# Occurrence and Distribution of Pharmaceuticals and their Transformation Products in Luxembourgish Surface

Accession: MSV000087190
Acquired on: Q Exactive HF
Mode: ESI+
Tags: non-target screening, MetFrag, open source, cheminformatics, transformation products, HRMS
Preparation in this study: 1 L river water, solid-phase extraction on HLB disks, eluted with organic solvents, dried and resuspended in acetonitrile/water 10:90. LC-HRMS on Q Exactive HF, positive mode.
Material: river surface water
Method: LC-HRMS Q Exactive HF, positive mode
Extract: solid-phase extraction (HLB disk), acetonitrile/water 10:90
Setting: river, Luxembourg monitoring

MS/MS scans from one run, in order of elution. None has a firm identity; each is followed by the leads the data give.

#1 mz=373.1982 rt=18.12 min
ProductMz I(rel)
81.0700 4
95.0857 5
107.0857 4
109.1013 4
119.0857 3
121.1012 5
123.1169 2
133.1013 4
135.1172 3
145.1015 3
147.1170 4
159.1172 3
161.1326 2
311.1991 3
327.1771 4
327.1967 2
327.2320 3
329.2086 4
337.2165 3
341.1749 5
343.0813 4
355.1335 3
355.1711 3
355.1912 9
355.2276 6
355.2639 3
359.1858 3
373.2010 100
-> Ion C20H30NaO5+, likely [M+Na]+ of C20H30O5; structure open. (p = 0.92).
Peak assignments: 81.0700 C6H9+ | 95.0857 C7H11+ | 107.0857 C8H11+ | 109.1013 C8H13+ | 119.0857 C9H11+ | 121.1012 C9H13+ | 123.1169 C9H15+ | 133.1013 C10H13+ | 135.1172 C10H15+ | 145.1015 C11H13+ | 147.1170 C11H15+ | 159.1172 C12H15+ | 161.1326 C12H17+ | 311.1991 C19H28NaO2+ (CH2O3 lost) | 329.2086 C19H30NaO3+ (CO2 lost) | 373.2010 precursor

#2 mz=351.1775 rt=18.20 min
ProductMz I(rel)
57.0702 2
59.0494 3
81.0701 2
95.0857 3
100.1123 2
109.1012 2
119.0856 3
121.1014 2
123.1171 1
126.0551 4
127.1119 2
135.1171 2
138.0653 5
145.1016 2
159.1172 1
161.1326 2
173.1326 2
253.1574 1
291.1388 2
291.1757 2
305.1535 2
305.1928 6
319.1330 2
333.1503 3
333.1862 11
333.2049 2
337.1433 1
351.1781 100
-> Ion formula probably C17H28NaO6+. Another ion of the same compound would help confirm this.

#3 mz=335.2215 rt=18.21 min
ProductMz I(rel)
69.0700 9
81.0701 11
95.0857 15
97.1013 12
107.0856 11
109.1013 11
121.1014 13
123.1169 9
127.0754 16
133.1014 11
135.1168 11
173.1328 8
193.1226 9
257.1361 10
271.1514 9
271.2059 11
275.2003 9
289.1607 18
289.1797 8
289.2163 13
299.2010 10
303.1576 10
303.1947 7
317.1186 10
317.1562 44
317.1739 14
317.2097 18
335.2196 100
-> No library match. No formula scored well. Mass differences fit 2 H2O to 299.2010, CH2O2 to 289.2163, C2H4O2 to 275.2003, CH2O2 + H2O to 271.2059. By mass alone: 173.1328 C13H17+, 135.1168 C10H15+, 133.1014 C10H13+, 127.0754 C7H11O2+, 123.1169 C9H15+, 121.1014 C9H13+, 109.1013 C8H13+, 107.0856 C8H11+, 97.1013 C7H13+, 95.0857 C7H11+, 81.0701 C6H9+, 69.0700 C5H9+.

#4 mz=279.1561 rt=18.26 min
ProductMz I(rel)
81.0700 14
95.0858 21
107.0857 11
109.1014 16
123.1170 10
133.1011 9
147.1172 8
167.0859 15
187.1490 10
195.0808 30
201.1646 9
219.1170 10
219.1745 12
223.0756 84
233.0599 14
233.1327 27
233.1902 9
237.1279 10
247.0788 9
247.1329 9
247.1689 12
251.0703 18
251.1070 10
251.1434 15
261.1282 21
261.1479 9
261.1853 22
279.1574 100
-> Ion formula probably C14H24NaO4+. Another ion of the same compound would help confirm this.

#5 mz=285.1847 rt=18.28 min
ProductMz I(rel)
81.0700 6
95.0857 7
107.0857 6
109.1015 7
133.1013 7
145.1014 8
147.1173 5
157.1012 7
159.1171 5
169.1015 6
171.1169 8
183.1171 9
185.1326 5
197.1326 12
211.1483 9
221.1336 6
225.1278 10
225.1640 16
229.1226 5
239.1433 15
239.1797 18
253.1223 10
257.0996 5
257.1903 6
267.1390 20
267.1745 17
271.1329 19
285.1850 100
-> Composition C19H25O2+; not identified further. (p = 1.00).
Peak assignments: 81.0700 C6H9+ | 95.0857 C7H11+ | 107.0857 C8H11+ | 109.1015 C8H13+ | 133.1013 C10H13+ | 145.1014 C11H13+ | 147.1173 C11H15+ | 157.1012 C12H13+ | 159.1171 C12H15+ | 169.1015 C13H13+ | 171.1169 C13H15+ | 183.1171 C14H15+ | 185.1326 C14H17+ | 197.1326 C15H17+ (C4H8O2 lost) | 211.1483 C16H19+ (C3H6O2 lost) | 221.1336 C17H17+ (C2H8O2 lost) | 225.1278 C16H17O+ (C3H8O lost) | 225.1640 C17H21+ (C2H4O2 lost) | 229.1226 C15H17O2+ (C4H8 lost) | 239.1433 C17H19O+ (C2H6O lost) | 239.1797 C18H23+ (CH2O2 lost) | 257.1903 C18H25O+ (CO lost) | 267.1745 C19H23O+ (H2O lost) | 285.1850 precursor

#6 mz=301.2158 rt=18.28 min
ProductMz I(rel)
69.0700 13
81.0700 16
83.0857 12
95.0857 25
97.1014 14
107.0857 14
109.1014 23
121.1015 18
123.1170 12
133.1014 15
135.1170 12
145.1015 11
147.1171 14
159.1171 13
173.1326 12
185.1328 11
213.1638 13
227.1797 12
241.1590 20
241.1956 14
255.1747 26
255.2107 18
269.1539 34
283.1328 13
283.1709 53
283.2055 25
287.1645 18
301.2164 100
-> Composition C20H29O2+; not identified further. (p = 0.99).
Peak assignments: 69.0700 C5H9+ | 81.0700 C6H9+ | 83.0857 C6H11+ | 95.0857 C7H11+ | 97.1014 C7H13+ | 107.0857 C8H11+ | 109.1014 C8H13+ | 121.1015 C9H13+ | 123.1170 C9H15+ | 133.1014 C10H13+ | 135.1170 C10H15+ | 145.1015 C11H13+ | 147.1171 C11H15+ | 159.1171 C12H15+ | 173.1326 C13H17+ | 185.1328 C14H17+ | 213.1638 C16H21+ (C4H8O2 lost) | 227.1797 C17H23+ (C3H6O2 lost) | 241.1590 C17H21O+ (C3H8O lost) | 241.1956 C18H25+ (C2H4O2 lost) | 255.1747 C18H23O+ (C2H6O lost) | 255.2107 C19H27+ (CH2O2 lost) | 283.2055 C20H27O+ (H2O lost) | 301.2164 precursor

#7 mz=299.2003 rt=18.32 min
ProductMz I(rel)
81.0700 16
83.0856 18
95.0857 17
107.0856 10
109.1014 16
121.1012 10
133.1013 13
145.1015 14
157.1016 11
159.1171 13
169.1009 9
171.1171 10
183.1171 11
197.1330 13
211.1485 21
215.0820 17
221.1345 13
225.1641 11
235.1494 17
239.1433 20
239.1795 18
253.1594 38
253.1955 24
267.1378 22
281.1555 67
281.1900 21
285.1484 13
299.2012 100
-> Composition C20H27O2+; not identified further. (p = 1.00).
Peak assignments: 81.0700 C6H9+ | 83.0856 C6H11+ | 95.0857 C7H11+ | 107.0856 C8H11+ | 109.1014 C8H13+ | 121.1012 C9H13+ | 133.1013 C10H13+ | 145.1015 C11H13+ | 157.1016 C12H13+ | 159.1171 C12H15+ | 169.1009 C13H13+ | 171.1171 C13H15+ | 183.1171 C14H15+ | 197.1330 C15H17+ | 211.1485 C16H19+ (C4H8O2 lost) | 225.1641 C17H21+ (C3H6O2 lost) | 235.1494 C18H19+ (C2H8O2 lost) | 239.1433 C17H19O+ (C3H8O lost) | 239.1795 C18H23+ (C2H4O2 lost) | 253.1594 C18H21O+ (C2H6O lost) | 253.1955 C19H25+ (CH2O2 lost) | 281.1900 C20H25O+ (H2O lost) | 299.2012 precursor

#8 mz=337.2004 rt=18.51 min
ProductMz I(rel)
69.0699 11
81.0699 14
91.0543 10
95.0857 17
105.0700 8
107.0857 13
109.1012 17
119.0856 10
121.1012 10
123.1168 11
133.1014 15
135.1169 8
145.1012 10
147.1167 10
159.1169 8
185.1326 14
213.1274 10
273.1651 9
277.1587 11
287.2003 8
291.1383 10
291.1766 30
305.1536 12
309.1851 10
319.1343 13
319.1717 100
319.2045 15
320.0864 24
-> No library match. No formula scored well. By mass alone: 159.1169 C12H15+, 147.1167 C11H15+, 145.1012 C11H13+, 135.1169 C10H15+, 133.1014 C10H13+, 123.1168 C9H15+, 121.1012 C9H13+, 119.0856 C9H11+, 109.1012 C8H13+, 107.0857 C8H11+, 105.0700 C8H9+, 95.0857 C7H11+, 91.0543 C7H7+, 81.0699 C6H9+, 69.0699 C5H9+.

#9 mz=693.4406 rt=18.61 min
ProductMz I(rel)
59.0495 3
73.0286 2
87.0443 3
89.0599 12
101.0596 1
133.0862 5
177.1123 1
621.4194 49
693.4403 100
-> Ion C33H66NaO13+, likely [M+Na]+ of C33H66O13; structure open. Another ion of the same compound would help confirm this. (p = 0.77).
Peak assignments: 59.0495 C3H7O+ | 73.0286 C3H5O2+ | 87.0443 C4H7O2+ | 89.0599 C4H9O2+ | 133.0862 C6H13O3+ | 621.4194 C30H62NaO11+ (C3H4O2 lost) | 693.4403 precursor

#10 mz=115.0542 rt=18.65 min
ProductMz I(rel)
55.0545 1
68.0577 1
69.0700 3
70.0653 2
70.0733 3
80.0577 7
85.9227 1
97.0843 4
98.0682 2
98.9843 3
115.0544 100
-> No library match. No formula scored well.

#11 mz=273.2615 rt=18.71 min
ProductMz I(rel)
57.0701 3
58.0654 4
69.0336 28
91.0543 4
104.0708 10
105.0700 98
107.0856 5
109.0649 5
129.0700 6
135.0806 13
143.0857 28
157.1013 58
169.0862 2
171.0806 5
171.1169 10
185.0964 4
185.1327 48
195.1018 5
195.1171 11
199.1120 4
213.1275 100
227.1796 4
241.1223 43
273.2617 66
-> Ion formula probably C16H34NO2+. What was isolated is the M+1 isotope of that ion.

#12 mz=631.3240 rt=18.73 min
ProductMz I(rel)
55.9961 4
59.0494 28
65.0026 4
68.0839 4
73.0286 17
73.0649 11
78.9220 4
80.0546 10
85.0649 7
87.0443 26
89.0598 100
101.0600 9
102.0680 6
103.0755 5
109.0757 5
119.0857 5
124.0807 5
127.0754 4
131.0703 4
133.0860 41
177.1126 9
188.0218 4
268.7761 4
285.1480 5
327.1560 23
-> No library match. Candidate ion formulas, none certain: C36H48NaO8+, score 0.23. By mass alone: 133.0860 C6H13O3+, 101.0600 C5H9O2+, 89.0598 C4H9O2+, 87.0443 C4H7O2+, 85.0649 C5H9O+, 73.0649 C4H9O+, 73.0286 C3H5O2+, 59.0494 C3H7O+. Commonly read as 133.0860 (polyethylene glycol unit), 89.0598 (polyethylene glycol unit), though other structures fit.

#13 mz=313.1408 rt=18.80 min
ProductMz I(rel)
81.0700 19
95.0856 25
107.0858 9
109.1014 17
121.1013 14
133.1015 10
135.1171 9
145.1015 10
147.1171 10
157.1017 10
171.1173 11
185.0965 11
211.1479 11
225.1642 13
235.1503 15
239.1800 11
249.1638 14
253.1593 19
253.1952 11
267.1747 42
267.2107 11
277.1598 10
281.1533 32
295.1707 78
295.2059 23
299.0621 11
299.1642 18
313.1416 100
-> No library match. No formula scored well. By mass alone: 171.1173 C13H15+, 157.1017 C12H13+, 147.1171 C11H15+, 145.1015 C11H13+, 135.1171 C10H15+, 133.1015 C10H13+, 121.1013 C9H13+, 109.1014 C8H13+, 107.0858 C8H11+, 95.0856 C7H11+, 81.0700 C6H9+.

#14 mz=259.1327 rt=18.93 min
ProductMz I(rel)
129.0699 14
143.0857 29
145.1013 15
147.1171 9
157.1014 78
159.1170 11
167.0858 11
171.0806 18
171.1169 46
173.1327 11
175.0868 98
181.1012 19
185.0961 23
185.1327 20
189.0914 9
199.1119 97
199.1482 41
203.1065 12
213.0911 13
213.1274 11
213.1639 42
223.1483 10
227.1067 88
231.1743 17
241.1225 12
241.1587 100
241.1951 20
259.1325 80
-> Composition C16H19O3+; not identified further. (p = 0.99).
Peak assignments: 129.0699 C10H9+ | 143.0857 C11H11+ | 145.1013 C11H13+ | 147.1171 C11H15+ | 157.1014 C12H13+ | 159.1170 C12H15+ | 167.0858 C13H11+ (C3H8O3 lost) | 171.0806 C12H11O+ (C4H8O2 lost) | 171.1169 C13H15+ (C3H4O3 lost) | 173.1327 C13H17+ (C3H2O3 lost) | 181.1012 C14H13+ (C2H6O3 lost) | 185.0961 C13H13O+ (C3H6O2 lost) | 185.1327 C14H17+ (C2H2O3 lost) | 189.0914 C12H13O2+ (C4H6O lost) | 199.1119 C14H15O+ (C2H4O2 lost) | 203.1065 C13H15O2+ (C3H4O lost) | 213.0911 C14H13O2+ (C2H6O lost) | 213.1274 C15H17O+ (CH2O2 lost) | 227.1067 C15H15O2+ (CH4O lost) | 241.1225 C16H17O2+ (H2O lost) | 259.1325 precursor

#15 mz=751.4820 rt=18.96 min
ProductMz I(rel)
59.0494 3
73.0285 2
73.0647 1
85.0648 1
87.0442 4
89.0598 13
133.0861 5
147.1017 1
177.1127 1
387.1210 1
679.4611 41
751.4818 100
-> Ion C36H72NaO14+, likely [M+Na]+ of C36H72O14; structure open. Another ion of the same compound would help confirm this. (p = 0.74).
Peak assignments: 59.0494 C3H7O+ | 73.0285 C3H5O2+ | 87.0442 C4H7O2+ | 89.0598 C4H9O2+ | 133.0861 C6H13O3+ | 679.4611 C33H68NaO12+ (C3H4O2 lost) | 751.4818 precursor

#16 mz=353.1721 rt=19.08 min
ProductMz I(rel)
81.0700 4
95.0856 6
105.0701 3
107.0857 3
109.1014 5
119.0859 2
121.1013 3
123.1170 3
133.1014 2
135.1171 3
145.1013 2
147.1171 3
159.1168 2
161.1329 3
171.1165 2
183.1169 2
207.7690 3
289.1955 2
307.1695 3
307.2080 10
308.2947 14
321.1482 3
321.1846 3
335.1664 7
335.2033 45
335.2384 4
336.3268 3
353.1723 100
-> Ion C20H26NaO4+, likely [M+Na]+ of C20H26O4; structure open.

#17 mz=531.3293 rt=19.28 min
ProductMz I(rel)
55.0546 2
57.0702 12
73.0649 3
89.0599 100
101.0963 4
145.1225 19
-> Tentatively tris[2-(2-butoxyethoxy)ethyl] phosphate, CCCCOCCOCCOP(=O)(OCCOCCOCCCC)OCCOCCOCCCC (C24H51O10P, [M+H]+). (p = 0.65).
Possible structures for C24H51O10P [M+H]+ (probability): tris[2-(2-butoxyethoxy)ethyl] phosphate, CCCCOCCOCCOP(=O)(OCCOCCOCCCC)OCCOCCOCCCC, p=0.65 | CC(C)COCCOCCOP(=O)(OCCOCCOCC(C)C)OCCOCCOCC(C)C (in silico), p=0.03 | something else, p=0.32
Peak assignments: 57.0702 C4H9+ | 89.0599 C4H9O2+ | 101.0963 C6H13O+ | 145.1225 C8H17O2+

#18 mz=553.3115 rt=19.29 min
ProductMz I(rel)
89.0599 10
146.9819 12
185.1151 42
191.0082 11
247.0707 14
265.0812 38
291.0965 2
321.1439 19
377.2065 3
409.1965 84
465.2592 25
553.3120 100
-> Ion C24H51NaO10P+, likely [M+Na]+ of C24H51O10P; structure open. (p = 0.84).
Possible structures for C24H51O10P [M+Na]+ (probability): tris[2-(2-butoxyethoxy)ethyl] phosphate, CCCCOCCOCCOP(=O)(OCCOCCOCCCC)OCCOCCOCCCC, p=0.48 | tris[1-(1-butoxyethoxy)ethyl] phosphate, CCCCOC(C)OC(C)OP(=O)(OC(C)OC(C)OCCCC)OC(C)OC(C)OCCCC, p=0.03 | CC(C)COCCOCCOP(=O)(OCCOCCOCC(C)C)OCCOCCOCC(C)C (in silico), p=0.03 | something else, p=0.46
Peak assignments: 89.0599 C4H9O2+ | 146.9819 C2H5NaO4P+ | 185.1151 C8H18NaO3+ | 191.0082 C4H9NaO5P+ | 247.0707 C8H17NaO5P+ | 265.0812 C8H19NaO6P+ | 321.1439 C12H27NaO6P+ | 409.1965 C16H35NaO8P+ | 465.2592 C20H43NaO8P+ (C4H8O2 lost) | 553.3120 precursor

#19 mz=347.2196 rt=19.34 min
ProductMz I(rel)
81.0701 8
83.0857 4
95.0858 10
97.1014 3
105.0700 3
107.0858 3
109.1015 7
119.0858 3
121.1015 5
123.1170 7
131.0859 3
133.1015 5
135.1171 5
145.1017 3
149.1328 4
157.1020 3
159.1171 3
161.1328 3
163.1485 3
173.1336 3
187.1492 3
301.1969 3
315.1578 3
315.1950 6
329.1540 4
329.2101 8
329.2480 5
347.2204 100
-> Probably MG 16:3, C19H32O4, as [M+Na]+. Another ion of the same compound would help confirm this. (p = 0.79).
Peak assignments: 81.0701 C6H9+ | 83.0857 C6H11+ | 95.0858 C7H11+ | 97.1014 C7H13+ | 105.0700 C8H9+ | 107.0858 C8H11+ | 109.1015 C8H13+ | 119.0858 C9H11+ | 121.1015 C9H13+ | 123.1170 C9H15+ | 131.0859 C10H11+ | 133.1015 C10H13+ | 135.1171 C10H15+ | 145.1017 C11H13+ | 149.1328 C11H17+ | 157.1020 C12H13+ | 159.1171 C12H15+ | 161.1328 C12H17+ | 163.1485 C12H19+ | 173.1336 C13H17+ | 187.1492 C14H19+ | 329.2101 C19H30NaO3+ (H2O lost) | 347.2204 precursor
